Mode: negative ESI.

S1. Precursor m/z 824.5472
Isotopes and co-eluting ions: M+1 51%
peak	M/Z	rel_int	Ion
1	60.9398	14
2	63.0428	7
3	141.0137	6
4	168.0425	7
5	224.0679	6
6	253.2174	13	C16H29O2-
7	255.2334	100	C16H31O2-
8	275.2024	7	C18H27O2-
9	277.2181	10	C18H29O2-
10	279.2339	18	C18H31O2-
11	281.2497	8	C18H33O2-
12	286.1824	6	C18H24NO2-
13	301.2182	34	C20H29O2-
14	303.2336	9	C20H31O2-
15	702.0235	9
Assignment: Tentative composition C45H79NO10P-. RT 9.2 min.

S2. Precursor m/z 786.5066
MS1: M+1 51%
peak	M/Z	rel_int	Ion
1	60.9364	17
2	78.9582	15
3	125.1061	5
4	128.9566	7
5	140.0112	15	C6H4O4-•
6	241.2182	7	C15H29O2-
7	255.2350	18	C16H31O2-
8	257.2277	8	C19H29-
9	263.2025	20	C17H27O2-
10	277.2191	12	C18H29O2-
11	301.2186	26	C20H29O2-
12	303.2337	100	C20H31O2-
13	303.2693	10	C19H36NaO-
14	305.2491	32	C20H33O2-
15	701.9564	8
Assignment: [M+Na-2H]- of C43H76NO8P; a weak lead is CCC=CCC=CCC=CCCCCCCCC(=O)OCC(COP(=O)(O)OCCN(C)C)OC(=O)CCCCCCCC=CCC=CCCCCC or something close to it. Class: Glycerophospholipids. Another ion of the same compound would help confirm this. RT 9.0 min.

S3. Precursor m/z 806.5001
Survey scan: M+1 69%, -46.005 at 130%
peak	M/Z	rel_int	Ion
1	60.9393	8
2	78.9581	33
3	152.9955	50
4	159.9918	3
5	253.2256	3
6	255.2332	100	C16H31O2-
7	277.8971	3
8	281.2481	14
9	327.2347	8	C22H31O2-
10	391.2278	17	C19H36O6P-
11	409.2348	7
12	421.0255	2
13	608.0572	4
14	702.4105	5
15	702.5327	4
Assignment: Ion formula C44H73NO10P-; adduct and structure open. Class: Glycerophospholipids. A better scan would help confirm this. RT 9.1 min.

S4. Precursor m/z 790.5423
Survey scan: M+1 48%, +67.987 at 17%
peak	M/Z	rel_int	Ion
1	59.0128	8
2	60.9452	12
3	78.9580	12
4	168.0426	14
5	224.0700	8	C7H15NO5P-
6	240.7938	5
7	253.2181	16	C16H29O2-
8	255.2329	15
9	257.2282	18	C19H29-
10	277.2158	7
11	281.2488	100	C18H33O2-
12	301.2181	67	C20H29O2-
13	329.2491	14	C22H33O2-
14	506.3264	6	C25H49NO7P-
15	710.6677	15
Assignment: Tentative composition C45H77NO8P-. Another ion of the same compound would help confirm this. RT 9.4 min.

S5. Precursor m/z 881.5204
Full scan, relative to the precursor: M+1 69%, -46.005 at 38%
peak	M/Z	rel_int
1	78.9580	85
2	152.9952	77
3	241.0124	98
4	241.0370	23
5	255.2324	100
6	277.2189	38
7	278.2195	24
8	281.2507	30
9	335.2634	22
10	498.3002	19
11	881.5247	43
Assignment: Ion formula C47H78O13P-; adduct and structure open. RT 9.2 min.

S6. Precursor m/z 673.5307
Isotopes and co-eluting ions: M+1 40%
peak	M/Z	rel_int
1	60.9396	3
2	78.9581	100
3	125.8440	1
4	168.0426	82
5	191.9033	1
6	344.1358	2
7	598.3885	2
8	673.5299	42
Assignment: Tentative composition C37H74N2O6P-. A better scan would help confirm this. RT 9.5 min.

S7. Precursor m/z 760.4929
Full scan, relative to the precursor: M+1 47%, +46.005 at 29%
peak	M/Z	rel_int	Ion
1	59.0130	11
2	60.9446	17
3	78.9582	22
4	125.0759	7
5	140.0112	27	C6H4O4-•
6	196.0383	17
7	206.7813	8
8	239.2021	14	C15H27O2-
9	253.2172	100
10	257.2286	19	C19H29-
11	277.2182	30	C18H29O2-
12	279.2330	98	C16H32NaO2-
13	283.2443	9	C21H31-
14	301.2171	79	C18H30NaO2-
15	303.2340	43	C20H31O2-
16	327.2332	9
17	711.7172	17
18	711.8560	14
Assignment: Tentative composition C41H72NNaO8P-. Another ion of the same compound would help confirm this. RT 8.9 min.

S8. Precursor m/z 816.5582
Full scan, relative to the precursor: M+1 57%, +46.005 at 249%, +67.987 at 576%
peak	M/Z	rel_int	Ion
1	59.0132	4	C2H3O2-
2	60.9381	11
3	78.9581	12
4	160.1351	4
5	168.0428	10
6	188.0515	4
7	191.7827	5
8	224.0701	7	C7H15NO5P-
9	277.2193	12	C18H29O2-
10	279.2333	100	C18H31O2-
11	285.2610	8	C21H33-
12	301.2152	6
13	303.2365	5
14	305.2492	8	C20H33O2-
15	329.2494	82	C22H33O2-
16	331.2657	15	C22H35O2-
17	335.2615	6	C21H35O3-
18	464.9690	4
19	701.9158	7
20	816.5646	7	precursor
Assignment: Tentative composition C47H79NO8P-. Another ion of the same compound would help confirm this. RT 9.2 min.

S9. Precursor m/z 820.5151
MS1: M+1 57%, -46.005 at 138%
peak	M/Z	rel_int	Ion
1	60.9468	5
2	62.9819	3
3	74.9281	3
4	78.9580	24
5	96.9691	5	H2O4P-
6	129.8609	3
7	152.9952	54
8	269.2490	100	C17H33O2-
9	327.2343	9	C22H31O2-
10	405.2421	17	C20H38O6P-
11	423.2520	8	C20H40O7P-
12	711.1074	9
Assignment: Tentative composition C45H75NO10P-. Another ion of the same compound would help confirm this. RT 9.4 min.

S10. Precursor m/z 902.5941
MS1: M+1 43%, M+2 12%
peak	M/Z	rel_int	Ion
1	78.9580	10
2	197.0914	6
3	277.2177	15	C18H29O2-
4	279.2332	100	C18H31O2-
5	305.2489	17	C20H33O2-
6	321.3278	7
7	329.2516	19
8	355.2634	20	C17H40O5P-
9	411.1962	7	C21H32O6P-
10	684.5275	8
11	702.2423	11
Assignment: Ion C51H85NO10P-, likely [M+HCOO]- of C50H84NO8P; structure open. RT 9.4 min.

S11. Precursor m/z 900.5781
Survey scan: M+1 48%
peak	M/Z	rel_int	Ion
1	78.9583	32
2	103.1291	18
3	270.7972	23
4	283.2441	26	C21H31-
5	305.2496	100	C20H33O2-
6	327.2346	78	C22H31O2-
7	349.2727	29
8	501.4797	20
9	701.8820	46
Assignment: Likely the lipid PC 42:9 (C50H82NO8P, [M+HCOO]-). RT 9.2 min.

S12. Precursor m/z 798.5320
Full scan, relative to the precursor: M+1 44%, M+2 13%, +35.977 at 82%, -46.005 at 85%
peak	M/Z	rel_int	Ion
1	60.9386	18
2	65.8939	7
3	78.9580	11
4	85.1216	9
5	128.8290	7
6	168.0427	8
7	224.0686	11
8	253.2179	18	C16H29O2-
9	255.2332	76	C16H31O2-
10	275.2023	100	C18H27O2-
11	277.2178	42	C18H29O2-
12	486.5861	11
13	495.2229	8
14	738.5045	8
Assignment: Tentative composition C43H77NO10P-. Class: Glycerophospholipids. RT 9.1 min.

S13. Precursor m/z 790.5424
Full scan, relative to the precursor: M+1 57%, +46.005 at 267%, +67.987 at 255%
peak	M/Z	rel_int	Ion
1	59.0128	7
2	60.9378	6
3	71.0732	2
4	78.9580	13
5	89.0880	3
6	109.1029	2
7	168.0424	12
8	224.0681	6
9	231.2138	3
10	259.2437	10	C19H31-
11	279.2334	80	C18H31O2-
12	281.2480	14
13	284.7200	3
14	301.2141	3
15	303.2333	100	C20H31O2-
16	329.2475	3
17	504.3094	5
18	508.0317	3
Assignment: Tentative composition C45H77NO8P-. Another ion of the same compound would help confirm this. RT 9.2 min.

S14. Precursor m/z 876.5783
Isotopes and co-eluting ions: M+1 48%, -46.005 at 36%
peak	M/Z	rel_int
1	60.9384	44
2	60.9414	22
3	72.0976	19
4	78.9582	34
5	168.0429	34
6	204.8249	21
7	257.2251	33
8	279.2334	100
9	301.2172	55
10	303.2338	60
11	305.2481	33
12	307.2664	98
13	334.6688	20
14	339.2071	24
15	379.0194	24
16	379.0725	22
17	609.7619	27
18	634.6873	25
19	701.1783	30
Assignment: Ion formula C49H83NO10P-; adduct and structure open. A better scan would help confirm this. RT 9.4 min.

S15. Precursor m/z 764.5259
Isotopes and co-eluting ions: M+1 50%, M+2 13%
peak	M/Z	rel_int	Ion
1	59.0129	8
2	60.9379	19
3	78.9581	26
4	168.0425	19
5	172.8619	7
6	178.8412	6
7	224.0702	18	C7H15NO5P-
8	231.2131	10	C17H27-
9	244.9806	7
10	253.2173	60
11	255.2332	25	C16H31O2-
12	275.2023	100	C18H27O2-
13	277.2181	56	C18H29O2-
14	279.2338	58	C18H31O2-
15	281.2490	98	C18H33O2-
16	301.7075	20
17	303.2343	68	C20H31O2-
18	701.4702	17
Assignment: Ion C43H75NO8P-, likely [M-H]- of C43H76NO8P; structure open. Class: Glycerophospholipids. RT 9.1 min.
Chance of each structure for C43H76NO8P [M-H]-: CCC=CCC=CCC=CCC=CCCCCC(=O)OC(COC(=O)CCCCCCCCCC=CCCCCCC)COP(=O)(O)OCCN(C)C, p=0.23; not listed, p=0.77

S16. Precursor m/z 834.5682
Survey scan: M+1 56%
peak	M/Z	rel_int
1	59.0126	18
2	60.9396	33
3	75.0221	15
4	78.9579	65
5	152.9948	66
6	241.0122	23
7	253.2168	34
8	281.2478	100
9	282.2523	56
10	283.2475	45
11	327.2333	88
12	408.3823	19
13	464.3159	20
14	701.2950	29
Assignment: Tentative composition C47H81NO9P-. Another ion of the same compound would help confirm this. RT 9.2 min.

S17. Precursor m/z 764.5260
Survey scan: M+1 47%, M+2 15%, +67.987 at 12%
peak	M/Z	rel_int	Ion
1	59.0128	5
2	60.9376	7
3	78.9579	10
4	168.0428	6
5	224.0702	5	C7H15NO5P-
6	253.2177	4	C16H29O2-
7	275.2018	5	C18H27O2-
8	277.2179	100	C18H29O2-
9	279.2337	91	C18H31O2-
10	281.2487	15
11	536.2675	2
12	701.5302	5
Assignment: Ion C43H75NO8P-, likely [M-H]- of C43H76NO8P; structure open. Class: Glycerophospholipids. RT 8.9 min.
Chance of each structure for C43H76NO8P [M-H]-: CCC=CCC=CCC=CCCCCCCCC(=O)OCC(COP(=O)(O)OCCN(C)C)OC(=O)CCCCCCCC=CCC=CCCCCC, p=0.30; not listed, p=0.70

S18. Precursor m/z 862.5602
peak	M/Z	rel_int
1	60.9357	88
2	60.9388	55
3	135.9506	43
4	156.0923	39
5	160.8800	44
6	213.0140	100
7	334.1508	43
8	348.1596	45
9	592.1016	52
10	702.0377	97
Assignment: Tentative composition C48H81NO10P-. Some main peaks are unassigned, so the spectrum may be mixed. The spectrum may be mixed. RT 8.8 min.

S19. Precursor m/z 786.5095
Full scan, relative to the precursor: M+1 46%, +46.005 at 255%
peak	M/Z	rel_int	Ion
1	59.0128	7
2	60.9398	18
3	78.9579	16
4	140.0108	15
5	277.2175	12	C18H29O2-
6	279.2332	100	C18H31O2-
7	283.2424	25
8	327.2335	43
9	371.9926	8
10	476.2772	9	C21H44NNaO7P-
11	496.4200	6
12	615.5579	8
13	701.3431	10
Assignment: Ion C43H74NNaO8P-, likely [M+Na-2H]- of C43H76NO8P; structure open. Another ion of the same compound would help confirm this. RT 9.4 min.

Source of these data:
Source: Danio rerio
Instrument: Thermo Q Exactive HF-X Orbitrap
Study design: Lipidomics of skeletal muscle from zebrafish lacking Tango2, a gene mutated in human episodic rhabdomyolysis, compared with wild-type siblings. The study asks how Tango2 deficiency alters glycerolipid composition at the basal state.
Sample metadata: method: reversed phase C18, positive/negative switching, lipidomics; time: 4 weeks; material: muscle; genotype: wild type; chromatography: Reversed phase; ACQUITY UPLC BEH C18 (100 x 2.1mm,1.7um)
Study: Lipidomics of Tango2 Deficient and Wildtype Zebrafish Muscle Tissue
